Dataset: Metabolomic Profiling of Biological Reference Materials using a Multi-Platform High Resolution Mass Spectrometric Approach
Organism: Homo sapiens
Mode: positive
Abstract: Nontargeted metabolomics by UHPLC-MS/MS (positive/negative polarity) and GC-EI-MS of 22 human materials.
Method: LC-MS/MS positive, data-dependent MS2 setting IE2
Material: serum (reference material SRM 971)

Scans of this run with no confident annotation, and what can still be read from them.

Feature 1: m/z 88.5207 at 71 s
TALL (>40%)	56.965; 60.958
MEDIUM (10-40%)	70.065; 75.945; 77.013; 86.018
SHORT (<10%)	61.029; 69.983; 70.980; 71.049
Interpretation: No confident formula. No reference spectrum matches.

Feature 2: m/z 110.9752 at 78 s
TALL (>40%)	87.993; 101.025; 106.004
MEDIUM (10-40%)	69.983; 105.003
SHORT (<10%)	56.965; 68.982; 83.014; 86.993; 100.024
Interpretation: Probably not a sample metabolite as such: calcium adduct ion, CaC3H3O2+. Estimated probability 0.51.

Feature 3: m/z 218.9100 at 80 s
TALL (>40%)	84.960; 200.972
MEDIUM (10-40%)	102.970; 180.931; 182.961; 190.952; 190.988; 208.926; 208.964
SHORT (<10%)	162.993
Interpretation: Likely inorganic or metal-containing ion. Estimated probability 0.80.

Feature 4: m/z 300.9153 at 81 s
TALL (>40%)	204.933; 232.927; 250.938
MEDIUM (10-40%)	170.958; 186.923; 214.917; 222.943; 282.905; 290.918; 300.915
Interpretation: Likely inorganic or metal-containing ion. Estimated probability 0.65.

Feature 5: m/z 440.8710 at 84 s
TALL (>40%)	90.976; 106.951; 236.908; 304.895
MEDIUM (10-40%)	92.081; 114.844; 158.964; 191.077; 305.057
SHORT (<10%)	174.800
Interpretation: Likely inorganic or metal-containing ion. Estimated probability 0.80.

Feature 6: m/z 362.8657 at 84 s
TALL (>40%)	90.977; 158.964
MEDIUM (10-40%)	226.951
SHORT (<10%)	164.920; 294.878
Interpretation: Likely inorganic or metal-containing ion. Estimated probability 0.80.

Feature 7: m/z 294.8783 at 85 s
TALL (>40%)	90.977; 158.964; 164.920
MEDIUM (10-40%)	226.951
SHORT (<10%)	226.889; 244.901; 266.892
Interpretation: Likely inorganic or metal-containing ion. Estimated probability 0.80.

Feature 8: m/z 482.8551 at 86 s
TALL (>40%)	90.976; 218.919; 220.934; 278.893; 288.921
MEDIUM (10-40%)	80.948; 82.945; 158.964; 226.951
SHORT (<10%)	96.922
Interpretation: Likely inorganic or metal-containing ion. Estimated probability 0.80.

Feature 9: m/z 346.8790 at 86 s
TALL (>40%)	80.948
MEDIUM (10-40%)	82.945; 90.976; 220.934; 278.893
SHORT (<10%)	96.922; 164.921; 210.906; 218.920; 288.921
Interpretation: Likely inorganic or metal-containing ion. Estimated probability 0.80.

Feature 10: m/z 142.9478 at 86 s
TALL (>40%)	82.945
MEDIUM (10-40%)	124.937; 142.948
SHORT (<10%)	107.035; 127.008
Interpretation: Likely inorganic or metal-containing ion. Estimated probability 0.65.

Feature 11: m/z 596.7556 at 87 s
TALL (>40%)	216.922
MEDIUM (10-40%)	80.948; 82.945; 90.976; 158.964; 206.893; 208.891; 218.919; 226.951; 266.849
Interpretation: Likely inorganic or metal-containing ion. Estimated probability 0.80.

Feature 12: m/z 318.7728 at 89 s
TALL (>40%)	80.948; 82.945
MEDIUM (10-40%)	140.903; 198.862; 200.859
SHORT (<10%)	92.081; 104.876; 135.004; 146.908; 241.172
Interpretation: Likely inorganic or metal-containing ion. Estimated probability 0.80.

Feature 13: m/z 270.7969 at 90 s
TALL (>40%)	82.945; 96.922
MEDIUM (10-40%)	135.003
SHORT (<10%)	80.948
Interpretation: Likely inorganic or metal-containing ion. Estimated probability 0.65.

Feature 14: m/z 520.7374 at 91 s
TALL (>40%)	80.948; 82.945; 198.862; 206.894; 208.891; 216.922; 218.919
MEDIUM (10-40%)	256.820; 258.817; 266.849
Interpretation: Likely inorganic or metal-containing ion. Estimated probability 0.80.

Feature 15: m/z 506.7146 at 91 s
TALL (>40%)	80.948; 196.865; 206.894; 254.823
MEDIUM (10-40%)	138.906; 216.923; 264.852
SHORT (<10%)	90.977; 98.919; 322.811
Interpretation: Likely inorganic or metal-containing ion. Estimated probability 0.80.

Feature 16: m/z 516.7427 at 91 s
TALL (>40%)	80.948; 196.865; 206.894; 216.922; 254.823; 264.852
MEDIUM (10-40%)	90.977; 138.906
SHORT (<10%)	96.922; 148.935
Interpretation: Likely inorganic or metal-containing ion. Estimated probability 0.80.

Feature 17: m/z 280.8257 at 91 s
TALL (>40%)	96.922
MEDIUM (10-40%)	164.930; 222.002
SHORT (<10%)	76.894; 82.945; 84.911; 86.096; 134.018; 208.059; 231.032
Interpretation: Likely inorganic or metal-containing ion. Estimated probability 0.65.

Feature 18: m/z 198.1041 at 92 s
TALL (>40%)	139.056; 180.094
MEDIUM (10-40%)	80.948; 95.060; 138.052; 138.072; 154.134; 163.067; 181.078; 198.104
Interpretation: Ion formula C6H14N4NaO2+; adduct and structure open. The selected precursor is its M+1 isotope peak.

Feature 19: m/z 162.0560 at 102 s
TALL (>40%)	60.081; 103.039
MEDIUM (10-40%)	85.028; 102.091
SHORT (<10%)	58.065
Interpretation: No confident formula. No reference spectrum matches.

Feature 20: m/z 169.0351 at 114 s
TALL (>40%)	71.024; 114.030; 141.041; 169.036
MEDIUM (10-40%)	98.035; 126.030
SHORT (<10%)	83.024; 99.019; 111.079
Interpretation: Tentatively Uric acid, O=c1[nH]c(=O)c2[nH]c(O)nc2[nH]1 (C5H4N4O3, [M+H]+). Estimated probability 0.58.
Structure candidates for C5H4N4O3 [M+H]+, most likely first: Uric acid, O=c1[nH]c(=O)c2[nH]c(O)nc2[nH]1 (58%); 2,4-dihydro-1H-pyrazolo[4,3-d]pyrimidine-3,5,7-trione, O=c1[nH]c(=O)c2[nH][nH]c(=O)c2[nH]1 (4%); 2-(1,2,4-oxadiazol-5-yl)imidazolidine-4,5-dione, O=C1NC(c2ncno2)NC1=O (3%); other (35%)
Fragment ions: 169.036: precursor; 141.041: C4H5N4O2+ (loss of CO); 126.030: C4H4N3O2+ (loss of HNCO); 114.030: C3H4N3O2+ (loss of C2HNO); 99.019: C3H3N2O2+ (loss of C2H2N2O); 98.035: C3H4N3O+ (loss of C2HNO2); 71.024: C2H3N2O+ (loss of C3H2N2O2)

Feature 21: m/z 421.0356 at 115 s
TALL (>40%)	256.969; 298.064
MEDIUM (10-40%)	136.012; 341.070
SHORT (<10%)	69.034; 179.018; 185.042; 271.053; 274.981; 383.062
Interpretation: Mass differences fit HPO3 to 341.070. Candidate ion formulas, none certain: C10H15N4NaO11P+, score 0.68. If right, neutral C10H15N4O11P, [M+Na]+. Under C10H15N4NaO11P+: assigned ions: 341.070 C10H14N4NaO8+, 298.064 C9H13N3NaO7+, 274.981 C6H4N4O7P+, 271.053 C8H12N2NaO7+, 256.969 C5H6O10P+, 185.042 C6H10NaO5+, 136.012 C3H3N3NaO2+, 69.034 C4H5O+. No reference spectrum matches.

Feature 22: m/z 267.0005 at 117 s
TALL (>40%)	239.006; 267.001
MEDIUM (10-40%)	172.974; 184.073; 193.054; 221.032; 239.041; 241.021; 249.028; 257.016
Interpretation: Mass differences fit CO to 239.006. No confident formula. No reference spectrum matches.

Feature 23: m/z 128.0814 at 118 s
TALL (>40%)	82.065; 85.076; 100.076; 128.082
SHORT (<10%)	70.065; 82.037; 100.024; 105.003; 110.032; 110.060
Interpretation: Ion formula C5H10N3O+; adduct and structure open.

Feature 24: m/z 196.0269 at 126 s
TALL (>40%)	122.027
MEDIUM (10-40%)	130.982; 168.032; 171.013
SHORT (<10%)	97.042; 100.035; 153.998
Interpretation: Tentative composition C5H10NO5S+. Estimated probability 0.68.
Fragment ions: 168.032: C4H10NO4S+ (loss of CO); 122.027: C3H8NO2S+ (loss of C2H2O3)

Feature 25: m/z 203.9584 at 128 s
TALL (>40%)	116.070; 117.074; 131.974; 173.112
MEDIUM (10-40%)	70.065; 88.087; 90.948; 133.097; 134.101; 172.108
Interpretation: No confident formula. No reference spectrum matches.

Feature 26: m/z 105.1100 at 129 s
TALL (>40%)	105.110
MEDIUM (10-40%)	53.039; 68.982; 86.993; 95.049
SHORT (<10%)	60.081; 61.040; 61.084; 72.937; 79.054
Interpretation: Tentative composition C5H14NO+. The selected precursor is its M+1 isotope peak.

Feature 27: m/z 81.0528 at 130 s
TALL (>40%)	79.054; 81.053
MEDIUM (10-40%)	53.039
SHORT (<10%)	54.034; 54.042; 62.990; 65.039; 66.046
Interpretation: No confident formula. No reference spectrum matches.

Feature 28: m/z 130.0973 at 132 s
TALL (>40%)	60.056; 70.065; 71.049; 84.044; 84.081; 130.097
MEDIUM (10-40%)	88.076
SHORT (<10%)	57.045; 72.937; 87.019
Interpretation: Ion formula C5H12N3O+; adduct and structure open. Estimated probability 0.98.
Structure candidates for C5H11N3O [M+H]+, most likely first: 4-guanidinobutanal, N=C(N)NCCCC=O (24%); 2-hydroxypyrrolidine-1-carboximidamide, N=C(N)N1CCCC1O (4%); other (72%)
Fragment ions: 130.097: precursor; 88.076: C4H10NO+ (loss of CH2N2); 84.044: C4H6NO+ (loss of CH6N2); 71.049: C4H7O+ (loss of CH5N3); 70.065: C4H8N+ (loss of CH4N2O); 57.045: C2H5N2+ (loss of C3H7NO)

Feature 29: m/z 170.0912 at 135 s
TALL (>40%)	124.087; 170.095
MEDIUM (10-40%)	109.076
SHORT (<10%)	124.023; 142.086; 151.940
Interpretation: Mass differences fit CH2O2 to 124.087. Small ions: 124.087 C6H10N3+, 109.076 C6H9N2+. No confident formula. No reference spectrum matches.

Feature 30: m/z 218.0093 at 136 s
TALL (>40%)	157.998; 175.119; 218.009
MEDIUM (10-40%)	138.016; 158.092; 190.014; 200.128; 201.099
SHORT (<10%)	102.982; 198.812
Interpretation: Ion formula C5H9NNaO5S+; adduct and structure open. This scan alone may not settle the call.
